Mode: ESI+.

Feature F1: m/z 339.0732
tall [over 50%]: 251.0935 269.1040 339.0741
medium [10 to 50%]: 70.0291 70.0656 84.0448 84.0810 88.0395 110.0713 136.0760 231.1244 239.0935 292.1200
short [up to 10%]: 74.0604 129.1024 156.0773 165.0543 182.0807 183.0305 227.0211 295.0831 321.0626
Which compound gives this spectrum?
Small ions: 156.0773 C6H10N3O2+, 136.0760 C8H10NO+, 129.1024 C6H13N2O+, 110.0713 C5H8N3+, 88.0395 C3H6NO2+, 84.0810 C5H10N+, 84.0448 C4H6NO+, 74.0604 C3H8NO+, 70.0656 C4H8N+, 70.0291 C3H4NO+. Commonly read as 136.0760 (tyrosine immonium), 110.0713 (histidine immonium), 84.0810 (lysine or pipecolate immonium), though other structures fit. RT 49 s.

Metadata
Species named by the depositors: Bacteria
Instrument: Q Exactive
Study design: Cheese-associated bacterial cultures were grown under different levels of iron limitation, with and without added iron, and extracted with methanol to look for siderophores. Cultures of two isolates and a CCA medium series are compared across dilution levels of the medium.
Sample: strain: JB182
Study: Cheese culture extracts 20190516
Repository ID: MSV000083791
